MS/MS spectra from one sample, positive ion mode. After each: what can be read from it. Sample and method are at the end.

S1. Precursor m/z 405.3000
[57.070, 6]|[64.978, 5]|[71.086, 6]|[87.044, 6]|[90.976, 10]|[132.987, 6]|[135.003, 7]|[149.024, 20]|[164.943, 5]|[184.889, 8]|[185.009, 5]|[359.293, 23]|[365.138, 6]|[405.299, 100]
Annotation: Ion formula probably C25H41O4+. Observed at 5.1 min.

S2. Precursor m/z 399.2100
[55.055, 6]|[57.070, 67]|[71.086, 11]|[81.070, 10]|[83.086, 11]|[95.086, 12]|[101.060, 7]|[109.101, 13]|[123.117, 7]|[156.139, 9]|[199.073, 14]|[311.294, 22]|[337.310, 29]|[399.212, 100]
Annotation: Low-mass fragments fit 123.117 C9H15+, 109.101 C8H13+, 95.086 C7H11+, 83.086 C6H11+, 81.070 C6H9+, 71.086 C5H11+, 57.070 C4H9+, 55.055 C4H7+. No formula scored well. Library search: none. Observed at 5.1 min.

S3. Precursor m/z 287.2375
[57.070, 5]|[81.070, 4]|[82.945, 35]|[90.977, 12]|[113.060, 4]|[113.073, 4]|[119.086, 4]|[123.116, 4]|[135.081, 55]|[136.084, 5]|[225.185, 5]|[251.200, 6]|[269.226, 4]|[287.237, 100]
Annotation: Likely formula C20H30O ([M+H]+, ion C20H31O+). Estimated probability 0.73. Observed at 5.1 min.
Structure candidates for C20H30O [M+H]+, most likely first: 0.05 CC1=CC23CCC4C(C)(C)CCCC4(C)C2CC1CC3=O | 0.05 Ferruginol, CC(C)c1cc2c(cc1O)C1(C)CCCC(C)(C)C1CC2 | 0.90 something else
Peaks: m/z 57.070 C4H9+ | m/z 81.070 C6H9+ | m/z 119.086 C9H11+ (loss of C11H20O) | m/z 123.116 C9H15+ (loss of C11H16O) | m/z 135.081 C9H11O+ (loss of C11H20) | m/z 269.226 C20H29+ (loss of H2O) | m/z 287.237 precursor

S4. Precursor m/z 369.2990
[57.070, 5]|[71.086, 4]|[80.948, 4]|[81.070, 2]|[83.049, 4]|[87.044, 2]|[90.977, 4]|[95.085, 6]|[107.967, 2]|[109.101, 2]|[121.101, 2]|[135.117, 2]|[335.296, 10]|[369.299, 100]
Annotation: Ion formula probably C22H41O4+. A better scan would help confirm this. Estimated probability 0.80. Observed at 5.1 min.
Peaks: m/z 57.070 C4H9+ | m/z 71.086 C5H11+ | m/z 81.070 C6H9+ | m/z 83.049 C5H7O+ | m/z 87.044 C4H7O2+ | m/z 95.085 C7H11+ | m/z 109.101 C8H13+ | m/z 121.101 C9H13+ | m/z 135.117 C10H15+ | m/z 369.299 precursor

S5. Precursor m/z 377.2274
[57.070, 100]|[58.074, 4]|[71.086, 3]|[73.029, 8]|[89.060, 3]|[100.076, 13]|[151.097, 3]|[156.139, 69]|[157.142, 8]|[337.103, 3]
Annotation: Ion formula probably C29H29+. Possibly formed in the source. Estimated probability 0.78. Observed at 5.1 min.
Peaks: m/z 57.070 C4H9+

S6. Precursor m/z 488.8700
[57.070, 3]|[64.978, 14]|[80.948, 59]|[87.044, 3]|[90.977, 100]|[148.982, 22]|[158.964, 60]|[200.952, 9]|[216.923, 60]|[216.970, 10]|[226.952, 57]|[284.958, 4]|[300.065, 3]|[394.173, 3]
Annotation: Reads as inorganic or metal-containing ion. Estimated probability 0.80. Observed at 5.1 min.

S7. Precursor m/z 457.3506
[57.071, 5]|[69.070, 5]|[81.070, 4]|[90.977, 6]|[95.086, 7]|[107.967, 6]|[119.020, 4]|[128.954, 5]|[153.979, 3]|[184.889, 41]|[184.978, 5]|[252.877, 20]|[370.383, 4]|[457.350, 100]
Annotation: Low-mass fragments fit 95.086 C7H11+, 81.070 C6H9+, 69.070 C5H9+, 57.071 C4H9+. No formula scored well. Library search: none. Observed at 5.1 min.

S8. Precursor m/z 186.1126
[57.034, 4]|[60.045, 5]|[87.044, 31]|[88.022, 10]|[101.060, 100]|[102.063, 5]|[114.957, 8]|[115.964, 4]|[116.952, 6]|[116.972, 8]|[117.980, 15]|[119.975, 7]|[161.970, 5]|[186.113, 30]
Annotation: Ion formula probably C9H16NO3+. Estimated probability 0.63. Observed at 5.1 min.
Peaks: m/z 57.034 C3H5O+ (loss of C6H11NO2) | m/z 60.045 C2H6NO+ (loss of C7H10O2) | m/z 87.044 C4H7O2+ (loss of C5H9NO) | m/z 101.060 C5H9O2+ (loss of C4H7NO) | m/z 186.113 precursor

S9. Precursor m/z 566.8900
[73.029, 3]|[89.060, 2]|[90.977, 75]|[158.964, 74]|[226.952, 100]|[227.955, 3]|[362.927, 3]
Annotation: Reads as inorganic or metal-containing ion. Estimated probability 0.80. Observed at 5.1 min.

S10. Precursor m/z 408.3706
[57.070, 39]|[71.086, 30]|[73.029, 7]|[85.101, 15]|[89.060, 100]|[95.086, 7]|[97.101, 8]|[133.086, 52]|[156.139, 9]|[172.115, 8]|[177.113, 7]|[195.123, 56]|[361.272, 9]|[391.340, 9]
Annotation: Tentatively 2-[2-[2-(2-tetradecoxyethoxy)ethoxy]ethoxy]ethanol, CCCCCCCCCCCCCCOCCOCCOCCOCCO or a related isomer (C22H46O5, [M+NH4]+). Class: Organooxygen compounds. Estimated probability 0.67. Observed at 5.1 min.
Structure candidates for C22H46O5 [M+NH4]+, most likely first: 0.67 2-[2-[2-(2-tetradecoxyethoxy)ethoxy]ethoxy]ethanol, CCCCCCCCCCCCCCOCCOCCOCCOCCO | 0.33 something else
Peaks: m/z 57.070 C4H9+ | m/z 71.086 C5H11+ | m/z 73.029 C3H5O2+ | m/z 85.101 C6H13+ | m/z 95.086 C7H11+ | m/z 97.101 C7H13+ | m/z 156.139 C9H18NO+ | m/z 195.123 C8H19O5+ | m/z 391.340 C22H47O5+ (loss of NH3)

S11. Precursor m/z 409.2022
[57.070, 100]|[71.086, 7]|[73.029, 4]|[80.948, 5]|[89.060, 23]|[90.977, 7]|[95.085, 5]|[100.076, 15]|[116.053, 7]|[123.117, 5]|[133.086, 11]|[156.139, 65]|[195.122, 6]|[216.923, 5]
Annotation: Tentatively S-(dibutylcarbamoyldisulfanyl) N,N-dibutylcarbamothioate, CCCCN(CCCC)C(=O)SSSC(=O)N(CCCC)CCCC (C18H36N2O2S3, [M+H]+). A better scan would help confirm this. Estimated probability 0.54. Observed at 5.1 min.
Structure candidates for C18H36N2O2S3 [M+H]+, most likely first: 0.54 S-(dibutylcarbamoyldisulfanyl) N,N-dibutylcarbamothioate, CCCCN(CCCC)C(=O)SSSC(=O)N(CCCC)CCCC | 0.46 something else
Peaks: m/z 57.070 C4H9+ | m/z 71.086 C5H11+ | m/z 73.029 C3H5O2+ | m/z 95.085 C7H11+ | m/z 100.076 C5H10NO+ | m/z 116.053 C5H10NS+ | m/z 123.117 C9H15+ | m/z 156.139 C9H18NO+

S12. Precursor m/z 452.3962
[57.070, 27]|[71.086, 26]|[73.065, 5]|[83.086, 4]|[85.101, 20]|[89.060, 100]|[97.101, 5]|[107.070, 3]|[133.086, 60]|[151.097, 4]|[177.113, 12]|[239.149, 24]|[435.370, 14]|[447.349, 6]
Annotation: Likely formula C24H50O6 ([M+NH4]+, ion C24H54NO6+). A better scan would help confirm this. Estimated probability 0.90. Observed at 5.0 min.
Structure candidates for C24H50O6 [M+NH4]+, most likely first: 0.49 CCCCCCCCCCCCCCOCCOCCOCCOCCOCCO | 0.51 something else
Peaks: m/z 57.070 C4H9+ | m/z 71.086 C5H11+ | m/z 73.065 C4H9O+ | m/z 85.101 C6H13+ | m/z 97.101 C7H13+ | m/z 151.097 C6H15O4+ | m/z 239.149 C10H23O6+ | m/z 435.370 C24H51O6+ (loss of NH3)

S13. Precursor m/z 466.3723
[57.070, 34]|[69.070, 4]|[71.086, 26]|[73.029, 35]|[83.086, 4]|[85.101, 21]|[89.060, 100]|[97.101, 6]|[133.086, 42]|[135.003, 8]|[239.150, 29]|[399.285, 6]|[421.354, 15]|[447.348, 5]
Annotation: Likely formula C24H48O7 ([M+NH4]+, ion C24H52NO7+). A better scan would help confirm this. Estimated probability 0.90. Observed at 5.1 min.
Structure candidates for C24H48O7 [M+NH4]+, most likely first: 0.31 CCCCCCCCCCCCCC(=O)OCCOCCOCCOCCOCCO | 0.69 something else
Peaks: m/z 57.070 C4H9+ | m/z 69.070 C5H9+ | m/z 71.086 C5H11+ | m/z 73.029 C3H5O2+ | m/z 83.086 C6H11+ | m/z 85.101 C6H13+ | m/z 97.101 C7H13+ | m/z 239.150 C10H23O6+ | m/z 421.354 C23H49O6+ (loss of CH3NO)

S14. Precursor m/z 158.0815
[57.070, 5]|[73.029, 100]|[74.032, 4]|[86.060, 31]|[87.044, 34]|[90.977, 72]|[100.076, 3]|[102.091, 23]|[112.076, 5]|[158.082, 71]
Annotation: Ion formula probably C7H12NO3+. Estimated probability 0.81. Observed at 5.1 min.
Peaks: m/z 57.070 C4H9+ (loss of C3H3NO3) | m/z 73.029 C3H5O2+ (loss of C4H7NO) | m/z 86.060 C4H8NO+ (loss of C3H4O2) | m/z 87.044 C4H7O2+ (loss of C3H5NO) | m/z 102.091 C5H12NO+ (loss of C2O2) | m/z 112.076 C6H10NO+ (loss of CH2O2) | m/z 158.082 precursor

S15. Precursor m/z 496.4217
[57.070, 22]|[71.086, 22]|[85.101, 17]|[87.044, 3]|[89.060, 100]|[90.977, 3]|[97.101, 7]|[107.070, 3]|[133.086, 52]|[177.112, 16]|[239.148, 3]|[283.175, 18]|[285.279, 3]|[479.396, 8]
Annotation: Tentatively 3,6,9,12,15,18-Hexaoxadotriacontan-1-ol, CCCCCCCCCCCCCCOCCOCCOCCOCCOCCOCCO or a related isomer (C26H54O7, [M+NH4]+). Estimated probability 0.58. Observed at 5.0 min.
Structure candidates for C26H54O7 [M+NH4]+, most likely first: 0.58 3,6,9,12,15,18-Hexaoxadotriacontan-1-ol, CCCCCCCCCCCCCCOCCOCCOCCOCCOCCOCCO | 0.42 something else
Peaks: m/z 57.070 C4H9+ | m/z 71.086 C5H11+ | m/z 85.101 C6H13+ | m/z 97.101 C7H13+ | m/z 283.175 C12H27O7+ | m/z 479.396 C26H55O7+ (loss of NH3)

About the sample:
Source: Homo sapiens
Acquired on: Q Exactive
Method: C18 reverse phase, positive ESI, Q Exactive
Run type: standard
Extract: ethanol-water (9:1)
Tags: SEED, untargeted metabolomics, fecal
